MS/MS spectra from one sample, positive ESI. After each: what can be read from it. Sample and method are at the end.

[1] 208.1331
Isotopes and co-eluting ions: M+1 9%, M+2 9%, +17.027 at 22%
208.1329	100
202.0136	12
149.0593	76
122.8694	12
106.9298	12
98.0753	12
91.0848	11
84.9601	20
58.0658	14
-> Ion formula probably C12H18NO2+. (p = 0.77). RT 25.1 min. Collision energy 30.
Assigned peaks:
  58.0658: C3H8N+
  149.0593: C9H9O2+ (loss of C3H9N)
  208.1329: C12H18NO2+ precursor

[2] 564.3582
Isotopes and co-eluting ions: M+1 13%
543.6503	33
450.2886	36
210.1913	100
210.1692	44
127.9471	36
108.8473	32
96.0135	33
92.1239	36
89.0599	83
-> Ion formula probably C24H54NO13+. Much of the strong signal is not assigned to this ion. RT 25.1 min. Collision energy 30.

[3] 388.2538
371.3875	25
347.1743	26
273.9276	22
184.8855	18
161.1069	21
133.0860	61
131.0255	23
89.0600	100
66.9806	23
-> Likely Octaethylene glycol, OCCOCCOCCOCCOCCOCCOCCOCCO (C16H34O9, [M+NH4]+). (p = 0.75). RT 25.1 min. Collision energy 30.
Assigned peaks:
  89.0600: C4H9O2+ (piece *CCOCCO)
  133.0860: C6H13O3+ (piece *CCOCCOCCO)
Possible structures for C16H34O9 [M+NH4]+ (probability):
  Octaethylene glycol, OCCOCCOCCOCCOCCOCCOCCOCCO, p=0.75
  not listed, p=0.25

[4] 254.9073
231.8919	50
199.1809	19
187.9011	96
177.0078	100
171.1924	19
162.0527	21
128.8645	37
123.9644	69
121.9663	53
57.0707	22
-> Reads as inorganic or metal-containing ion. (p = 0.80) The spectrum may be mixed. RT 25.1 min. Collision energy 30.

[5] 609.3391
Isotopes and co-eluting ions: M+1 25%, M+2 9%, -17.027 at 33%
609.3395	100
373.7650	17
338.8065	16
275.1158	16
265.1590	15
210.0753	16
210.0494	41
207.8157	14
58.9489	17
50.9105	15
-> Ion formula probably C34H50NaO8+. Another ion of the same compound would help confirm this. RT 25.1 min. Collision energy 30.

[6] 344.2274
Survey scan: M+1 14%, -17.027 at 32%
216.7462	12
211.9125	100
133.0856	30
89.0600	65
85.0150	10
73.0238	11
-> Ion formula probably C14H34NO8+. Much of the strong signal is not assigned to this ion. RT 25.1 min. Collision energy 30.

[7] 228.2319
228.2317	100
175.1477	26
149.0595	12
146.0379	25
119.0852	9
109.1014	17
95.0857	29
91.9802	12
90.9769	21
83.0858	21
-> Ion formula probably C14H30NO+. The spectrum may be mixed. RT 25.1 min. Collision energy 30.

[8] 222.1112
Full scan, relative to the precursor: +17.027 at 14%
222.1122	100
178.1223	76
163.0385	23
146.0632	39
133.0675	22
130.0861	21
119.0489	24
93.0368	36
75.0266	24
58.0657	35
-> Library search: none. No formula scored well. Mass differences fit CO2 to 178.1223, C3H9N to 163.0385. Small ions: 130.0861 C6H12NO2+, 119.0489 C8H7O+. RT 25.1 min. Collision energy 30.

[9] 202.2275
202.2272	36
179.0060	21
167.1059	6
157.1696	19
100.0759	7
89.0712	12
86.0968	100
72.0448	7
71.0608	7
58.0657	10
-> Ion formula probably C11H28N3+. The call may need more than this one scan. (p = 0.84) The spectrum may be mixed. RT 25.1 min. Collision energy 30.
Assigned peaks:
  58.0657: C3H8N+
  71.0608: C3H7N2+
  86.0968: C5H12N+
  157.1696: C9H21N2+ (loss of C2H7N)
  202.2272: C11H28N3+ precursor
Possible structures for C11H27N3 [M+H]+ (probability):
  2,6,10-Trimethyl-2,6,10-triazaundecane, CN(C)CCCN(C)CCCN(C)C, p=0.44
  not listed, p=0.56

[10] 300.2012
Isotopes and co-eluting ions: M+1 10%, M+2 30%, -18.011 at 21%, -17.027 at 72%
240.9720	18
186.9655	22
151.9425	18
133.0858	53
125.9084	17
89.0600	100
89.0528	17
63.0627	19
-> Tentatively Hexaethylene glycol, OCCOCCOCCOCCOCCOCCO (C12H26O7, [M+NH4]+). (p = 0.56). RT 25.1 min. Collision energy 30.
Assigned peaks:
  89.0600: C4H9O2+
  133.0858: C6H13O3+
Possible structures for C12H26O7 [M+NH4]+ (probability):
  Hexaethylene glycol, OCCOCCOCCOCCOCCOCCO, p=0.56
  not listed, p=0.44

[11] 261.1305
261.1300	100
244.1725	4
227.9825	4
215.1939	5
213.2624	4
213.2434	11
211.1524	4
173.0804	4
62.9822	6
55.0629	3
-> The ion is C10H22NaO6+. Another ion of the same compound would help confirm this. The spectrum may be mixed. RT 25.1 min. Collision energy 30.

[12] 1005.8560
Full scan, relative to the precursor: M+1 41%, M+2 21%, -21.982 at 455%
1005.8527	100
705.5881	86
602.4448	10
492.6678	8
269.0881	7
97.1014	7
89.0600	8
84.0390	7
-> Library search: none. No formula scored well. Small ions: 97.1014 C7H13+, 89.0600 C4H9O2+. RT 25.0 min. Collision energy 30.

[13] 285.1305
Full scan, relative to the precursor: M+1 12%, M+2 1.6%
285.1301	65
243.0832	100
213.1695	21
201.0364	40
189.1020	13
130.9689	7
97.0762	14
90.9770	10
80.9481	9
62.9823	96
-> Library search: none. No formula scored well. Mass differences fit C3H6 to 243.0832. Small ions: 97.0762 C5H9N2+. RT 25.0 min. Collision energy 30.

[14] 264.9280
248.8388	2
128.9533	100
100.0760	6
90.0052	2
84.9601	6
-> Reads as inorganic or metal-containing ion. (p = 0.65) The spectrum may be mixed. RT 25.0 min. Collision energy 30.

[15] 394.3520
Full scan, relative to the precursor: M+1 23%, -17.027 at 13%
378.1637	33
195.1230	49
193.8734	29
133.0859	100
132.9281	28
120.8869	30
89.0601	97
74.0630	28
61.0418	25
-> Ion formula probably C21H48NO5+. (p = 0.52). RT 25.0 min. Collision energy 30.
Assigned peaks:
  195.1230: C8H19O5+
Possible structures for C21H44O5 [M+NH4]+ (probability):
  2-[2-[2-(2-tridecoxyethoxy)ethoxy]ethoxy]ethanol, CCCCCCCCCCCCCOCCOCCOCCOCCO, p=0.16
  not listed, p=0.84

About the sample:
Acquired on: Thermo Q Exactive HF-X Orbitrap
Method: reversed phase C30, polarity switching
Run type: pooled QC
This injection: sec fraction: QC Pool; sample source: Plasma VLDL Fraction; material: Blood (plasma); chromatography: Reversed phase; Thermo Accucore C30 (150 x 2.1 mm, 2.6 µm)
Title: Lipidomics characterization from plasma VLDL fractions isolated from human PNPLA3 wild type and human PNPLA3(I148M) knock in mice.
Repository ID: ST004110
